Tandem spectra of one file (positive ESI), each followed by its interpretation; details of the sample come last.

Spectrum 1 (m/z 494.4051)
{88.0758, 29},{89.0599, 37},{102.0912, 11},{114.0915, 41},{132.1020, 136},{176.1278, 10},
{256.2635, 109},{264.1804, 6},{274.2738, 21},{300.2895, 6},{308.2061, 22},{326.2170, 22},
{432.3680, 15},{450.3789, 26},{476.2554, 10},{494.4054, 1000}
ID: Low-mass fragments fit 132.1020 C6H14NO2+, 114.0915 C6H12NO+, 102.0912 C5H12NO+, 89.0599 C4H9O2+, 88.0758 C4H10NO+. RT = 8.7 min

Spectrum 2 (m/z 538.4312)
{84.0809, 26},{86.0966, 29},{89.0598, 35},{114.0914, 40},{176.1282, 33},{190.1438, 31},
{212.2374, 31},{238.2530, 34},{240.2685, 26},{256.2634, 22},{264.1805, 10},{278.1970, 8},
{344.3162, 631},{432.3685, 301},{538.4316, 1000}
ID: Low-mass fragments fit 114.0914 C6H12NO+, 89.0598 C4H9O2+. RT = 8.9 min

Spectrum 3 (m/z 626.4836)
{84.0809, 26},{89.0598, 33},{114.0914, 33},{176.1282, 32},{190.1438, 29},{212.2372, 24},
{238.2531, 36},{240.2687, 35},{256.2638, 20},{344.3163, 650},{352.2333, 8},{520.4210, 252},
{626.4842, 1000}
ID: Low-mass fragments fit 114.0914 C6H12NO+, 89.0598 C4H9O2+. RT = 9.0 min

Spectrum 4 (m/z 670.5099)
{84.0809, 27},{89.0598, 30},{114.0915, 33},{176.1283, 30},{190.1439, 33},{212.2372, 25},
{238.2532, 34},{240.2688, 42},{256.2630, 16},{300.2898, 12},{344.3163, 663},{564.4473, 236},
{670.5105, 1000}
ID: No confident match or formula. RT = 9.0 min

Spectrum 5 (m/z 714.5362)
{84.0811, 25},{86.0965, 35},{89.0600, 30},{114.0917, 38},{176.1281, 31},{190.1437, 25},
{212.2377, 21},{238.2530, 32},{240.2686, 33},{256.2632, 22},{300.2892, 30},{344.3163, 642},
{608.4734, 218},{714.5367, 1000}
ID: Low-mass fragments fit 114.0917 C6H12NO+, 86.0965 C5H12N+. RT = 9.0 min

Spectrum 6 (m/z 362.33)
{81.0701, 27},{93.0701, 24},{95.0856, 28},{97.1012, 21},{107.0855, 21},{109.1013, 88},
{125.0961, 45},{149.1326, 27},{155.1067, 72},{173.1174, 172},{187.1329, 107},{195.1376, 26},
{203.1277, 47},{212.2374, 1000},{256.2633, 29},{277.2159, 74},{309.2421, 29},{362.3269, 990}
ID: Low-mass fragments fit 155.1067 C9H15O2+, 109.1013 C8H13+. RT = 9.0 min

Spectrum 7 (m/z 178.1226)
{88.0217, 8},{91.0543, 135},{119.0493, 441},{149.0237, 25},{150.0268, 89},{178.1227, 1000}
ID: Low-mass fragments fit 91.0543 C7H7+. RT = 9.1 min

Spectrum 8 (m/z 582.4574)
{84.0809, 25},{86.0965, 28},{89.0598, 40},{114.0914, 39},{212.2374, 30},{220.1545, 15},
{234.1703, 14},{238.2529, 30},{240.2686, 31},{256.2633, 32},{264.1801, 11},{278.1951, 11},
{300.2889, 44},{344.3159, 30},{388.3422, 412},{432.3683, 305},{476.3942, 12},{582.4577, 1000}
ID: Low-mass fragments fit 114.0914 C6H12NO+, 89.0598 C4H9O2+, 86.0965 C5H12N+, 84.0809 C5H10N+. RT = 9.1 min

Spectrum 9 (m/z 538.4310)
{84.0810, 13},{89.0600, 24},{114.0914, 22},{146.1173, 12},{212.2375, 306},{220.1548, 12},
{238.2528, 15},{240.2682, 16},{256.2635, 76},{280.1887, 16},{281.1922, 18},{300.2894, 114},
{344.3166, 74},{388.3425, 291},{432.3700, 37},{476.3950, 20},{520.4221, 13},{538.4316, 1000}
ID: Low-mass fragments fit 114.0914 C6H12NO+, 89.0600 C4H9O2+. RT = 9.1 min

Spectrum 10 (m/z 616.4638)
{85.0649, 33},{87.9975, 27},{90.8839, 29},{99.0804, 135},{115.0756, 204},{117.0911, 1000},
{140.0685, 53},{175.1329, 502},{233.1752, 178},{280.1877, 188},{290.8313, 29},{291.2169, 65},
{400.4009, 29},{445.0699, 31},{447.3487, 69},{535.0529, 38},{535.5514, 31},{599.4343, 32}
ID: Low-mass fragments fit 117.0911 C6H13O2+, 115.0756 C6H11O2+, 99.0804 C6H11O+. RT = 9.2 min

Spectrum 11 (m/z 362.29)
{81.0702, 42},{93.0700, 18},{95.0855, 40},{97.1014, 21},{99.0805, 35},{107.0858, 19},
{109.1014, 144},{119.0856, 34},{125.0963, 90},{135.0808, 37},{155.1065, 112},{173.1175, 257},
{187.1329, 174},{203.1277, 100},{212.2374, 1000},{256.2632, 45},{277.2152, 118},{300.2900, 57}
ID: Low-mass fragments fit 173.1175 C9H17O3+, 155.1065 C9H15O2+, 125.0963 C8H13O+, 109.1014 C8H13+. RT = 9.2 min

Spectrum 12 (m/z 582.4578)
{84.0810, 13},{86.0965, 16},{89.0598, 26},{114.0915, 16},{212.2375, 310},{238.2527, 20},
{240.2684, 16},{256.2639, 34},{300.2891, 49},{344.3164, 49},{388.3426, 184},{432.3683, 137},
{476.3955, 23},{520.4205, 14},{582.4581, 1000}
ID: Low-mass fragments fit 114.0915 C6H12NO+, 89.0598 C4H9O2+, 86.0965 C5H12N+. RT = 9.2 min

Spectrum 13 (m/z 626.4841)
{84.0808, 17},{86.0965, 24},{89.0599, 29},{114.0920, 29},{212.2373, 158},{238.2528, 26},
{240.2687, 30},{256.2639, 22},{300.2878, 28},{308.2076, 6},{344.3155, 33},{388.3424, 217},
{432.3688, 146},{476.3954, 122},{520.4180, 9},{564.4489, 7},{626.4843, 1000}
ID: Low-mass fragments fit 114.0920 C6H12NO+, 89.0599 C4H9O2+, 86.0965 C5H12N+, 84.0808 C5H10N+. RT = 9.2 min

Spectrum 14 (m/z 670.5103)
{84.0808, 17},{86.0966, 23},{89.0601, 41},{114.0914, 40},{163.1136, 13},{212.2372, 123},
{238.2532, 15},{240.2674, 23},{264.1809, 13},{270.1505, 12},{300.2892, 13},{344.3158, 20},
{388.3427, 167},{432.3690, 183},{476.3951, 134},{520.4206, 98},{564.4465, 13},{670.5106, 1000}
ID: Low-mass fragments fit 114.0914 C6H12NO+, 89.0601 C4H9O2+, 86.0966 C5H12N+, 84.0808 C5H10N+. RT = 9.2 min

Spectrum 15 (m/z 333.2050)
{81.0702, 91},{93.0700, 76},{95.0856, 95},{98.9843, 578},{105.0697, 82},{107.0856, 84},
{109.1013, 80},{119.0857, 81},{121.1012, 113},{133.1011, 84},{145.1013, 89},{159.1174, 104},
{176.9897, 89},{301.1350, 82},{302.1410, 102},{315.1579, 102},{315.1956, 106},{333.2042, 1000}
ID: Low-mass fragments fit 159.1174 C12H15+, 145.1013 C11H13+, 133.1011 C10H13+, 121.1012 C9H13+, 107.0856 C8H11+, 105.0697 C8H9+, 95.0856 C7H11+, 81.0702 C6H9+. RT = 9.3 min

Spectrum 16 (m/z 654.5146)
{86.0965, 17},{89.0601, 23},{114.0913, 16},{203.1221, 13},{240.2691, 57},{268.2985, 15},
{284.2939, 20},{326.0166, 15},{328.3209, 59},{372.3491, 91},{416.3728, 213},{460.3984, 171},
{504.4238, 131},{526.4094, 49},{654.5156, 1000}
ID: Low-mass fragments fit 114.0913 C6H12NO+, 89.0601 C4H9O2+, 86.0965 C5H12N+. RT = 9.8 min

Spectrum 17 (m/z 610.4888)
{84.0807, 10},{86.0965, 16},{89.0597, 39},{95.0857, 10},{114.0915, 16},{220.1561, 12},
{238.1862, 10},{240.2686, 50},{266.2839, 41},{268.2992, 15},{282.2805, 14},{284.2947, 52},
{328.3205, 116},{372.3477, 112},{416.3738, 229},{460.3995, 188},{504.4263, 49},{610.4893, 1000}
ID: Low-mass fragments fit 114.0915 C6H12NO+, 89.0597 C4H9O2+, 86.0965 C5H12N+. RT = 9.8 min

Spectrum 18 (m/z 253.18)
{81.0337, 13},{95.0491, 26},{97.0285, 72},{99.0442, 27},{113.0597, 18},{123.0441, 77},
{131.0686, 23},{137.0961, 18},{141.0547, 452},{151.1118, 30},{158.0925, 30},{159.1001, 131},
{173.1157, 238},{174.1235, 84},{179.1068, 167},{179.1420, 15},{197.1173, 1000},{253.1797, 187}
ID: Low-mass fragments fit 174.1235 C7H16N3O2+, 141.0547 C7H9O3+, 123.0441 C7H7O2+, 97.0285 C5H5O2+. RT = 9.9 min

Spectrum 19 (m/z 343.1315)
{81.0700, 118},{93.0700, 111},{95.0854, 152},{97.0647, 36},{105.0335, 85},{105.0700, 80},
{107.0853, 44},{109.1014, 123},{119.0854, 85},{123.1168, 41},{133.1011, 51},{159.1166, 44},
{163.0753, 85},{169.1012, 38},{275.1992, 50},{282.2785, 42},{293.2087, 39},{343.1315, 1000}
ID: Low-mass fragments fit 133.1011 C10H13+, 119.0854 C9H11+, 109.1014 C8H13+, 107.0853 C8H11+, 105.0700 C8H9+, 95.0854 C7H11+, 93.0700 C7H9+, 81.0700 C6H9+. RT = 10.0 min

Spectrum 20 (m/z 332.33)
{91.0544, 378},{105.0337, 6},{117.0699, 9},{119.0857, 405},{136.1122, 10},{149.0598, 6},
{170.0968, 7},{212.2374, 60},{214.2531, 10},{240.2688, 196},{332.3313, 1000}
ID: Low-mass fragments fit 119.0857 C9H11+, 91.0544 C7H7+. RT = 10.3 min

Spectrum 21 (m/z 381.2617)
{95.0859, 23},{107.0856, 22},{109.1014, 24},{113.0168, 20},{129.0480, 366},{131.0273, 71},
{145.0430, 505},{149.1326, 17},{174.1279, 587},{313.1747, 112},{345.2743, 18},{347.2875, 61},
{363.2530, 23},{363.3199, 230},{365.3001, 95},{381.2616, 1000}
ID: Low-mass fragments fit 174.1279 C12H16N+. RT = 10.4 min

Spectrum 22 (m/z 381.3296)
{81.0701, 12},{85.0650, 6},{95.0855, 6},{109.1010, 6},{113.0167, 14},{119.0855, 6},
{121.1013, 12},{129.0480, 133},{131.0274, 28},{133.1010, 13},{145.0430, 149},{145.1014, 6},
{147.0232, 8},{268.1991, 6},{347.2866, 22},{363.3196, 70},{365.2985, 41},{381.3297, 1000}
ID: Low-mass fragments fit 133.1010 C10H13+, 121.1013 C9H13+, 81.0701 C6H9+. RT = 10.5 min

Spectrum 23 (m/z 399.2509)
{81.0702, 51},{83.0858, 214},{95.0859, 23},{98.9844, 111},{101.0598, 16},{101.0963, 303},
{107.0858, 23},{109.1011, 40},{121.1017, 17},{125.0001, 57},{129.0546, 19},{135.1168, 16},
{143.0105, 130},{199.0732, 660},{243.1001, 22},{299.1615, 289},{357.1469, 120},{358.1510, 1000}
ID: Low-mass fragments fit 101.0963 C6H13O+, 83.0858 C6H11+, 81.0702 C6H9+. RT = 10.6 min

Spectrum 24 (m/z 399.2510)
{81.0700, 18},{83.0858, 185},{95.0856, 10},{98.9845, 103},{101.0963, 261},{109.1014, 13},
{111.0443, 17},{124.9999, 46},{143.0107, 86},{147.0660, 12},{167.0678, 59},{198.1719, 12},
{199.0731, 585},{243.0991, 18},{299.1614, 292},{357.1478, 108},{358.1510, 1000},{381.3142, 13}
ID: Low-mass fragments fit 101.0963 C6H13O+, 83.0858 C6H11+. RT = 10.7 min

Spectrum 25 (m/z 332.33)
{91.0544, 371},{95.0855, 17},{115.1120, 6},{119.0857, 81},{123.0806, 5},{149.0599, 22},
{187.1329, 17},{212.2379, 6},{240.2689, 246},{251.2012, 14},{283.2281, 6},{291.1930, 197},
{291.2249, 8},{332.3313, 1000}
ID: Low-mass fragments fit 119.0857 C9H11+, 91.0544 C7H7+. RT = 10.7 min

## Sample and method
Source given for the study: environmental samples
Mass spectrometer: Q Exactive
Preparation in this study: Seawater dissolved organic matter extracted by solid phase extraction on PPL cartridges; analysed by LC-MS/MS on a Q Exactive.
Material: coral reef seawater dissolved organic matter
Setting: coral reef
Extract: PPL solid phase extraction
Study: Coral Reef DOM - HRAMP
Accession: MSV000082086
